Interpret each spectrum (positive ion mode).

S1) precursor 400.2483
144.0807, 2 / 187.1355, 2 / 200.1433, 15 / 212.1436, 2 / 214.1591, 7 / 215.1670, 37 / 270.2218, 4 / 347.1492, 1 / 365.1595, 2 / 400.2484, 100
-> Tentative composition C24H34NO4+. Estimated probability 0.77. RT 5.7 min.
Annotated peaks: 144.0807 C10H10N+; 200.1433 C14H18N+; 212.1436 C15H18N+; 214.1591 C15H20N+; 215.1670 C15H21N+•; 270.2218 C19H28N+; 400.2484 precursor

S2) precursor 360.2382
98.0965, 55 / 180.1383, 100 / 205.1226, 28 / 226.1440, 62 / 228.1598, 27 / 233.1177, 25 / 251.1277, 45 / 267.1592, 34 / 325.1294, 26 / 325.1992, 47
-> Tentative composition C18H34NO6+. Estimated probability 0.72. RT 5.7 min.
Annotated peaks: 98.0965 C6H12N+; 180.1383 C11H18NO+; 226.1440 C12H20NO3+; 228.1598 C12H22NO3+; 267.1592 C15H23O4+ (loss of C3H11NO2)

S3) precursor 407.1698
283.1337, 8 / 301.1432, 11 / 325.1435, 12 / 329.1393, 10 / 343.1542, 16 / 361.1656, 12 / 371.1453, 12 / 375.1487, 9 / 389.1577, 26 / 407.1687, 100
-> C21H27O8+; most likely C21H26O8 as [M+H]+. No structure assigned. Likely class: Prenol lipids. Estimated probability 0.83. RT 5.7 min.
Annotated peaks: 283.1337 C18H19O3+; 301.1432 C18H21O4+; 325.1435 C20H21O4+ (loss of CH6O4); 329.1393 C19H21O5+ (loss of C2H6O3); 343.1542 C20H23O5+ (loss of CH2O2 + H2O); 361.1656 C20H25O6+ (loss of CH2O2); 407.1687 precursor

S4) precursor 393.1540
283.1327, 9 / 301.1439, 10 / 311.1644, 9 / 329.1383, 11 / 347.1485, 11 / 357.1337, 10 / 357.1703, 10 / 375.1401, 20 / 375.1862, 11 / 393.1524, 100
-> C20H25O8+; most likely C20H24O8 as [M+H]+. No structure assigned. Estimated probability 0.87. RT 5.8 min.
Annotated peaks: 283.1327 C18H19O3+; 301.1439 C18H21O4+ (loss of C2H4O4); 329.1383 C19H21O5+ (loss of CH2O2 + H2O); 347.1485 C19H23O6+ (loss of CH2O2); 357.1337 C20H21O6+ (loss of 2 H2O); 393.1524 precursor

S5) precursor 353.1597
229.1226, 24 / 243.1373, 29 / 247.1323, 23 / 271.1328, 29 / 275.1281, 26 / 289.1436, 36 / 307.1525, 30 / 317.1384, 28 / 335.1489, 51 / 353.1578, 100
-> C18H25O7+; most likely C18H24O7 as [M+H]+. No structure assigned. Estimated probability 0.84. RT 5.9 min.
Annotated peaks: 229.1226 C15H17O2+; 243.1373 C16H19O2+; 247.1323 C15H19O3+; 271.1328 C17H19O3+ (loss of CH6O4); 275.1281 C16H19O4+ (loss of C2H6O3); 289.1436 C17H21O4+ (loss of CH2O2 + H2O); 317.1384 C18H21O5+ (loss of 2 H2O); 335.1489 C18H23O6+ (loss of H2O); 353.1578 precursor

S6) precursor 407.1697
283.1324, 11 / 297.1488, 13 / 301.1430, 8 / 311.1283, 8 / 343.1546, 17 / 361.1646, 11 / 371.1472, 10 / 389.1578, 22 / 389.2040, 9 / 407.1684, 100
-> C21H27O8+; most likely C21H26O8 as [M+H]+. No structure assigned. Estimated probability 0.80. RT 6.0 min.
Annotated peaks: 283.1324 C18H19O3+; 297.1488 C19H21O3+; 301.1430 C18H21O4+; 311.1283 C19H19O4+ (loss of C2H8O4); 343.1546 C20H23O5+ (loss of CH2O2 + H2O); 361.1646 C20H25O6+ (loss of CH2O2); 407.1684 precursor

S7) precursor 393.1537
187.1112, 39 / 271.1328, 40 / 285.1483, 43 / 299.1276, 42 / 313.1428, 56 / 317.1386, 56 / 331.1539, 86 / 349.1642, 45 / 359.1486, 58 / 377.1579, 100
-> C20H25O8+; most likely C20H24O8 as [M+H]+. No structure assigned. Estimated probability 0.81. RT 6.1 min.
Annotated peaks: 187.1112 C13H15O+; 271.1328 C17H19O3+; 285.1483 C18H21O3+; 299.1276 C18H19O4+ (loss of C2H6O4); 313.1428 C19H21O4+ (loss of CH4O4); 317.1386 C18H21O5+ (loss of C2H4O3); 331.1539 C19H23O5+ (loss of CH2O3); 349.1642 C19H25O6+ (loss of CO2)

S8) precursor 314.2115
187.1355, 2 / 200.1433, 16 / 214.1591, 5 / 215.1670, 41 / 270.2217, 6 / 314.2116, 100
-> Composition C20H28NO2+; not identified further. This scan alone may not settle the call. Estimated probability 0.92. RT 6.1 min.
Annotated peaks: 200.1433 C14H18N+; 214.1591 C15H20N+; 215.1670 C15H21N+•; 270.2217 C19H28N+ (loss of CO2); 314.2116 precursor

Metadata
Source given for the study: environmental samples
Acquired on: Q Exactive
Preparation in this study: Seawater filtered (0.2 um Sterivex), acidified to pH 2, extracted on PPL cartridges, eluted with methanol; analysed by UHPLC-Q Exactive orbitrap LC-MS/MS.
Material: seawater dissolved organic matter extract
Setting: dark incubation experiment
Extract: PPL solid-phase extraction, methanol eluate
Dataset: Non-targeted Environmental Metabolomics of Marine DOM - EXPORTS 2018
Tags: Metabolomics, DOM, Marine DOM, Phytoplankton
